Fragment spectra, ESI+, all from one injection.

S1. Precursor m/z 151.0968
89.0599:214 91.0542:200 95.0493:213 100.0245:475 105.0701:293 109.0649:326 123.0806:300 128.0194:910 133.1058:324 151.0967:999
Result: Tentative composition C6H15O4+. Some main peaks are unassigned, so the spectrum may be mixed. It comes off at 0.4 min.

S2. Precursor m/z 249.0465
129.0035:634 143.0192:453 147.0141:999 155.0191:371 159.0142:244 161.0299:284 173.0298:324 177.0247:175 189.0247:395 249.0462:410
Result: Neutral losses: C2H4O2 to 189.0247. No confident formula. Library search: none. It comes off at 0.4 min.

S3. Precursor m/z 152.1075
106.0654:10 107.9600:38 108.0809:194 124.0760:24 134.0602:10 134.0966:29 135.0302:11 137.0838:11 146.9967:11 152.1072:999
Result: Likely formula C9H13NO ([M+H]+, ion C9H14NO+). (p = 0.86). It comes off at 0.4 min.
Peaks:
  106.0654 = C7H8N+
  108.0809 = C7H10N+
  124.0760 = C7H10NO+
  134.0966 = C9H12N+
  152.1072 = C9H14NO+ (precursor)

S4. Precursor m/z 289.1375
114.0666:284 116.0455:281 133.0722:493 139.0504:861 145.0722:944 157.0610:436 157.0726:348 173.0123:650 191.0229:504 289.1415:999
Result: Possibly a dimer of the ion at 145.0722. No confident formula. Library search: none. It comes off at 0.4 min.

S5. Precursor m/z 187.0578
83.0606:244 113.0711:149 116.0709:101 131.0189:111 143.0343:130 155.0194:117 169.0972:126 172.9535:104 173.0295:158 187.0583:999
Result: Tentative composition C6H12NaO5+. This ion alone may not settle the call. It comes off at 0.4 min.

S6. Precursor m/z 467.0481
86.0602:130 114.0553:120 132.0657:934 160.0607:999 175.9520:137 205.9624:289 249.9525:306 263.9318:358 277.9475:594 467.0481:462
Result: Low-mass fragments fit 132.0657 C5H10NO3+, 114.0553 C5H8NO2+, 86.0602 C4H8NO+. No confident formula. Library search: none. It comes off at 0.4 min.

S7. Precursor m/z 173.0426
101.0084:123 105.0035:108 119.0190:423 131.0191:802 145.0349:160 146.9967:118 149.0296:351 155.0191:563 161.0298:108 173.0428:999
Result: No confident formula. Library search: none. It comes off at 0.3 min.

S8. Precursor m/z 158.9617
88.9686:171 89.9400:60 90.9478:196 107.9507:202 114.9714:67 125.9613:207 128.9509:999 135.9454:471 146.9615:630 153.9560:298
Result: Reads as inorganic or metal-containing ion. (p = 0.80). It comes off at 0.3 min.

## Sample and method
Organism listed for the study: Homo sapiens
Mass spectrometer: Q Exactive
Setting: house
Extract: ethanol
Material: surface swab
Dataset: Homechem LCMS data
Repository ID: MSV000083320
